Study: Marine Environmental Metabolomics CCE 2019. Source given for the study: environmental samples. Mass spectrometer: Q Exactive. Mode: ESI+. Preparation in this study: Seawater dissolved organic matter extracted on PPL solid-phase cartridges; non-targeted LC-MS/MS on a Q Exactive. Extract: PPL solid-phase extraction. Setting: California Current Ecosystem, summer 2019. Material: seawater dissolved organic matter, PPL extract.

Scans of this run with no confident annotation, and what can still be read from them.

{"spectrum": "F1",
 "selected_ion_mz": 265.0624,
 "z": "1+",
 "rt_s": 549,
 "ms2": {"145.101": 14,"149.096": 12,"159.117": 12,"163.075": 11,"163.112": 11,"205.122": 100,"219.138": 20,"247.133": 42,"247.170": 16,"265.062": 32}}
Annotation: Fragments with one fitting formula: 149.096 C10H13O+, 145.101 C11H13+.

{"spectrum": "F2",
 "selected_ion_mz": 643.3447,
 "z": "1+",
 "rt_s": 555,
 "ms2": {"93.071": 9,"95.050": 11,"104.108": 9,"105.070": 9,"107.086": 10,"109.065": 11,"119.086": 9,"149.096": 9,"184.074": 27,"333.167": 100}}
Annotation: Fragments with one fitting formula: 149.096 C10H13O+, 119.086 C9H11+, 109.065 C7H9O+, 107.086 C8H11+, 105.070 C8H9+, 104.108 C5H14NO+, 95.050 C6H7O+, 93.071 C7H9+.

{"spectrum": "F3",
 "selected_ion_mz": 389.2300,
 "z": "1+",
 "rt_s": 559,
 "ms2": {"95.086": [9, "C7H11+"],"105.071": [9, "C8H9+"],"107.086": [9, "C8H11+"],"119.086": [11, "C9H11+"],"131.086": [8, "C10H11+"],"133.101": [8, "C10H13+"],"145.101": [9, "C11H13+"],"159.081": [8, "C11H11O+"],"161.096": [8, "C11H13O+"],"389.232": [100, "C21H34NaO5+ (precursor)"]}}
Annotation: Tentatively the lipid FA 20:4;O3 methyl ester (C21H34O5, [M+Na]+). This ion alone may not settle the call.

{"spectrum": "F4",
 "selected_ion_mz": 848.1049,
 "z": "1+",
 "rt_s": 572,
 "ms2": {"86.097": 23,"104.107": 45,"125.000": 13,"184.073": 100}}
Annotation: Fragments with one fitting formula: 104.107 C5H14NO+, 86.097 C5H12N+.

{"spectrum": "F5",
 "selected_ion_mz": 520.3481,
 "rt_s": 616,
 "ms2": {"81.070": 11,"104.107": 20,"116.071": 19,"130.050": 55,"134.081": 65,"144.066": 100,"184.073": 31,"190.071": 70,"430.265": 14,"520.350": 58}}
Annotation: Fragments with one fitting formula: 144.066 C6H10NO3+, 134.081 C5H12NO3+, 130.050 C5H8NO3+, 116.071 C5H10NO2+, 104.107 C5H14NO+, 81.070 C6H9+.

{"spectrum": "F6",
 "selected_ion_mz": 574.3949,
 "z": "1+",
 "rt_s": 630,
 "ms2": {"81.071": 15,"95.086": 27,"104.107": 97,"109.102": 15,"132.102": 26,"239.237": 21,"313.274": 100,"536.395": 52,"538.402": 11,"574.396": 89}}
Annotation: Ranked ion formulas (unconfirmed): C30H56NO9+, score 0.76. Under C30H56NO9+: peaks explained: 313.274 C19H37O3+, 239.237 C16H31O+, 109.102 C8H13+, 95.086 C7H11+, 81.071 C6H9+.

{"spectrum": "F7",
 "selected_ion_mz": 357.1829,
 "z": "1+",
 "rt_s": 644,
 "ms2": {"81.070": [10, "C6H9+"],"95.086": [12, "C7H11+"],"107.086": [11, "C8H11+"],"109.065": [11, "C7H9O+"],"109.102": [14, "C8H13+"],"119.086": [7, "C9H11+"],"121.102": [9, "C9H13+"],"165.091": [7, "C10H13O2+"],"269.130": [100, "C16H22KO+ (C4H8O2 lost)"],"322.282": 11}}
Annotation: Tentative composition C20H30KO3+.

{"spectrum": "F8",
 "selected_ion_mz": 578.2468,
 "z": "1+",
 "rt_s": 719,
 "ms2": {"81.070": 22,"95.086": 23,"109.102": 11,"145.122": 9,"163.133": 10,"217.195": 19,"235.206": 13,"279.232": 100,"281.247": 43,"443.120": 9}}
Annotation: Ranked ion formulas (unconfirmed): C29H37N3NaO8+, score 0.14. Fragments with one fitting formula: 163.133 C8H19O3+, 145.122 C8H17O2+, 109.102 C8H13+, 95.086 C7H11+, 81.070 C6H9+.
